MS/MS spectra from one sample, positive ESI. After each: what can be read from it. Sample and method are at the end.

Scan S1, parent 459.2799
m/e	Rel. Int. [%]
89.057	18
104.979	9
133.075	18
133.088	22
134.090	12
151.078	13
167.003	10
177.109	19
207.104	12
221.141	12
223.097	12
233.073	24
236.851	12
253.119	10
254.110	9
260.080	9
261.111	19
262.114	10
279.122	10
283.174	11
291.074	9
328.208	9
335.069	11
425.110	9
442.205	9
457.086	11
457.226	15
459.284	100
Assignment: The ion is C20H43O11+. This scan alone may not settle the call. Much of the strong signal is not assigned to this ion. RT 161 s.

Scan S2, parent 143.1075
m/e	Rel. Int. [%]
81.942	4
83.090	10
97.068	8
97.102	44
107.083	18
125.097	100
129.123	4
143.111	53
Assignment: Neutral losses: H2O to 125.097, CH2O2 to 97.102. Formula candidates: C8H15O2+ (39% of fragment height). Top candidate: [M+H]+ of C8H14O2. If C8H15O2+: assigned ions: 125.097 C8H13O+, 97.102 C7H13+. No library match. RT 162 s.

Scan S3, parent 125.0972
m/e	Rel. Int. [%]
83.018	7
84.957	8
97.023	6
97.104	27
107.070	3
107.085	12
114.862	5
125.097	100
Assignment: The ion is C8H13O+. This scan alone may not settle the call. RT 162 s.

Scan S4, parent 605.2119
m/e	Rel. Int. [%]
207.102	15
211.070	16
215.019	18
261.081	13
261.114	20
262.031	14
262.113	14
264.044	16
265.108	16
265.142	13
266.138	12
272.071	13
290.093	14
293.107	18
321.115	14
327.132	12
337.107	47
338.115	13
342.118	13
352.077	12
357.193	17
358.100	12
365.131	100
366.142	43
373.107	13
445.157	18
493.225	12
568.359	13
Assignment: Tentatively Lyoniresinol 9'-glucoside, COc1cc(C2c3c(cc(OC)c(O)c3OC)CC(CO)C2COC2OC(CO)C(O)C(O)C2O)cc(OC)c1O or a related isomer (C28H38O13, [M+Na]+). This scan alone may not settle the call. RT 164 s.
Chance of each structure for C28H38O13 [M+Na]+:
  Lyoniresinol 9'-glucoside, COc1cc(C2c3c(cc(OC)c(O)c3OC)CC(CO)C2COC2OC(CO)C(O)C(O)C2O)cc(OC)c1O 0.50
  other 0.50
Peaks:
  m/z 207.102 C12H15O3+
  m/z 215.019 C8H7O7+
  m/z 261.081 C7H17O10+
  m/z 261.114 C15H17O4+
  m/z 265.108 C14H17O5+
  m/z 327.132 C12H23O10+
  m/z 357.193 C18H29O7+
  m/z 365.131 C11H25O13+
  m/z 373.107 C14H22NaO10+

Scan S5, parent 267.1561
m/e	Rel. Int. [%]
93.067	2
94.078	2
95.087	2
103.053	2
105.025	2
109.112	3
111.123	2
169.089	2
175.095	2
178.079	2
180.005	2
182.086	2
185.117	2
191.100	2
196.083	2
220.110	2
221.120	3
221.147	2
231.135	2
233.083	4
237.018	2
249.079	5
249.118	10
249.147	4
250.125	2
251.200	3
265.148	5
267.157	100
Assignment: Ion formula probably C15H23O4+. This scan alone may not settle the call. RT 165 s.

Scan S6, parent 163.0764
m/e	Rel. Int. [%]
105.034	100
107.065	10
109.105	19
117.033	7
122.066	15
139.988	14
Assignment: Formula candidates: C10H11O2+ (45% of fragment height). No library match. RT 165 s.

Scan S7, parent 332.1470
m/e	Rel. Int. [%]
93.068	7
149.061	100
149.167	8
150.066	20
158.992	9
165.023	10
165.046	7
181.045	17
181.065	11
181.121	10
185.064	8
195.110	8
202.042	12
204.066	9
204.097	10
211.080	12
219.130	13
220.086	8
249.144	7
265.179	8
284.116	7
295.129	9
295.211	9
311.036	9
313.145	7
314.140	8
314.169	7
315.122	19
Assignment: Ion formula probably C18H22NO5+. RT 166 s.
Peaks:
  m/z 149.061 C9H9O2+
  m/z 181.065 C13H9O+
  m/z 181.121 C11H17O2+
  m/z 204.066 C11H10NO3+
  m/z 314.140 C18H20NO4+
  m/z 315.122 C18H19O5+

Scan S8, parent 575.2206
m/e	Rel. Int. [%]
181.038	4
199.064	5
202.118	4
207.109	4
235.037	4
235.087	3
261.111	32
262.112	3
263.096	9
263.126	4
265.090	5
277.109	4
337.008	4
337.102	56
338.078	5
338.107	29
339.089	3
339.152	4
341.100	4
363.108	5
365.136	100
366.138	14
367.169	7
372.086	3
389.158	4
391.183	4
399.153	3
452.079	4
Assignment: C31H36NaO9+; most likely C31H36O9 as [M+Na]+. No structure assigned. RT 166 s.
Peaks:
  m/z 337.102 C18H18NaO5+

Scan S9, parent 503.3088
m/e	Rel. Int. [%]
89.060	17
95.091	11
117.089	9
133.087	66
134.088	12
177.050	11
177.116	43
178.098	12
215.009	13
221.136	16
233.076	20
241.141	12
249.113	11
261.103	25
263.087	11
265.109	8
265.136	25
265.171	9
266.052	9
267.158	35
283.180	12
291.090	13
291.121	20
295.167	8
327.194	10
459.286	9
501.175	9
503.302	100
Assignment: [M+H]+ of C22H46O12, probably undecaethylene glycol, OCCOCCOCCOCCOCCOCCOCCOCCOCCOCCOCCO. RT 167 s.

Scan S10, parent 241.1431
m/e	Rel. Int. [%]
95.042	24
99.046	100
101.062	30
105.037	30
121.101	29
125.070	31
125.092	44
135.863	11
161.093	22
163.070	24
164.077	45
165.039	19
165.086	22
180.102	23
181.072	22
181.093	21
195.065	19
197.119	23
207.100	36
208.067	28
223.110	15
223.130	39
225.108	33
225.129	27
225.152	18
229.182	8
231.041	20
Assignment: Ion formula probably C13H21O4+. This scan alone may not settle the call. Much of the strong signal is not assigned to this ion. RT 167 s.

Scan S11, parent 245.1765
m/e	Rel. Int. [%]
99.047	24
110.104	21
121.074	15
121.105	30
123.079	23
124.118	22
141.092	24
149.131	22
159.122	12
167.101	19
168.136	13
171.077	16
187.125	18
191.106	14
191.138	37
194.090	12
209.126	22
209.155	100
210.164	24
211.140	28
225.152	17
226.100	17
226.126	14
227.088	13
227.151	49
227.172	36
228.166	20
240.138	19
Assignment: Ion formula probably C13H25O4+. This scan alone may not settle the call. Much of the strong signal is not assigned to this ion. RT 168 s.

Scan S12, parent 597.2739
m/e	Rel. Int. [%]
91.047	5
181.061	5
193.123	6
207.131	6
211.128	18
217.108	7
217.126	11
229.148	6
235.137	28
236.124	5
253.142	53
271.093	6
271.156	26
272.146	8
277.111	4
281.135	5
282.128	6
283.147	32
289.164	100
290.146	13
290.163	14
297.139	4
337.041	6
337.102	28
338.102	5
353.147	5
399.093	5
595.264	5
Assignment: C26H45O15+; most likely C26H44O15 as [M+H]+. No structure assigned. RT 168 s.
Peaks:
  m/z 193.123 C12H17O2+
  m/z 217.108 C10H17O5+
  m/z 253.142 C14H21O4+
  m/z 271.156 C14H23O5+
  m/z 281.135 C22H17+
  m/z 283.147 C22H19+
  m/z 289.164 C14H25O6+
  m/z 337.041 C11H13O12+
  m/z 353.147 C14H25O10+

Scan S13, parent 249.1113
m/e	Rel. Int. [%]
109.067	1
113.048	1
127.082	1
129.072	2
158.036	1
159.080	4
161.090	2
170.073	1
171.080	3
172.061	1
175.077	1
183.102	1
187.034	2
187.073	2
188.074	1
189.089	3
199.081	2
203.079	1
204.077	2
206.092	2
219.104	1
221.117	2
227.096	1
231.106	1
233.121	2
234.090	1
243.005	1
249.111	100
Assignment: The ion is C14H17O4+. RT 171 s.

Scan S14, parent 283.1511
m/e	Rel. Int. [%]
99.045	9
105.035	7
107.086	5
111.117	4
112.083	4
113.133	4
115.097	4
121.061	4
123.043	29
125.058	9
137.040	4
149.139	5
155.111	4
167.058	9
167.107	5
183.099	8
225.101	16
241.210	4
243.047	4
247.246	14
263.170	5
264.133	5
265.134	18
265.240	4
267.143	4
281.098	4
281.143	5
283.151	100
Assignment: Ion formula probably C15H23O5+. This scan alone may not settle the call. RT 171 s.

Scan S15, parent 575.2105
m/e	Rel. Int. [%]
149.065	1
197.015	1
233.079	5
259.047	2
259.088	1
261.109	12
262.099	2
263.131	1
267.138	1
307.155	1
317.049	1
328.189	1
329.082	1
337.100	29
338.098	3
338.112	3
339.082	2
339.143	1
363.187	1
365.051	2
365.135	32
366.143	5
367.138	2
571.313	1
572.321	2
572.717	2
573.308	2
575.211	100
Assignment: Ion formula probably C27H36NaO12+. This scan alone may not settle the call. RT 171 s.
Peaks:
  m/z 259.047 C10H11O8+
  m/z 261.109 C13H18NaO4+
  m/z 339.082 C17H16NaO6+
  m/z 365.135 C20H22NaO5+
  m/z 575.211 precursor

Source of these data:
Organism or sample type: Homo sapiens
Instrument: maXis
Study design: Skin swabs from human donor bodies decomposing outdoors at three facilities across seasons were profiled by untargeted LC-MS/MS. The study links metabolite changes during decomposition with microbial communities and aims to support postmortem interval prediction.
Extract: 80% methanol
Method: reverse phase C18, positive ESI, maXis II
Material: skin swab
Clinical group: deceased
Treatment: decomposition of donor body outdoors
Title: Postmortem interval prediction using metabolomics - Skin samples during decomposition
